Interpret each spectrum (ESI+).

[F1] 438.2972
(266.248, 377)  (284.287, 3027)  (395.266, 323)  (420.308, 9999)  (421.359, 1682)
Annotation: The ion is C21H45NO6P+. This scan alone may not settle the call. Much of the strong signal is not assigned to this ion. Retention time: 21.1 min.

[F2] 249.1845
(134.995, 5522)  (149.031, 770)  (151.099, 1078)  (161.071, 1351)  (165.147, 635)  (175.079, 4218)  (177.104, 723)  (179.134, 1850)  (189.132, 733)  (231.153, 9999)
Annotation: The ion is C16H25O2+. This scan alone may not settle the call. Much of the strong signal is not assigned to this ion. Retention time: 21.3 min.

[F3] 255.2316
(129.052, 408)  (143.161, 493)  (157.106, 589)  (171.124, 559)  (185.198, 644)  (195.180, 1957)  (199.181, 579)  (219.170, 3091)  (237.221, 9999)(C16H29O+ (loss of H2O))  (238.165, 489)
Annotation: Ion C16H31O2+, likely [M+H]+ of C16H30O2; structure open. (p = 0.84). Retention time: 21.3 min.

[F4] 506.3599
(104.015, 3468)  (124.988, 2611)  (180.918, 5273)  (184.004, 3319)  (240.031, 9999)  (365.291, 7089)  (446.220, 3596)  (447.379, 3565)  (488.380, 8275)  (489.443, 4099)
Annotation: Best ion formula, uncertain: C26H53NO6P+. This scan alone may not settle the call. Retention time: 21.3 min.

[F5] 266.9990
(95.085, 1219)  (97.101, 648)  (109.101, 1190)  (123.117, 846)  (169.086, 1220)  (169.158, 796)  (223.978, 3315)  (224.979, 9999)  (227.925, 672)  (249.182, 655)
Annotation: Formula: undetermined. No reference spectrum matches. Retention time: 21.3 min.

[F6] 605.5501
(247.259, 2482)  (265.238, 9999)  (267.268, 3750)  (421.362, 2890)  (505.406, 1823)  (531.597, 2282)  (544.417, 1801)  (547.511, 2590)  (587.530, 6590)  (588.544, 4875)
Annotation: Best ion formula, uncertain: C39H73O4+. This scan alone may not settle the call. Retention time: 21.4 min.

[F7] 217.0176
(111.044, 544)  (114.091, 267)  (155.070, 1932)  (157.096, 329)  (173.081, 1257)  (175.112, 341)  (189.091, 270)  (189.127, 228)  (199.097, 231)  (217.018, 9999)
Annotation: Formula: undetermined. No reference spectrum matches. Retention time: 21.5 min.

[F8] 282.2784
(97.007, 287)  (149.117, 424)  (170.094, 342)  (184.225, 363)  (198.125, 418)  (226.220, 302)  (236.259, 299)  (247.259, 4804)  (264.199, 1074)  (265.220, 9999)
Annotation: Best ion formula, uncertain: C18H36NO+. Much of the strong signal is not assigned to this ion. Retention time: 21.6 min.

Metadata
Source: Homo sapiens
Mass spectrometer: LTQ Orbitrap Velos
Method: lipidomics, positive mode
Treatment: icMERS-CoV infection
Material: Calu-3 2B4 cells
Time: 0 hours
Title: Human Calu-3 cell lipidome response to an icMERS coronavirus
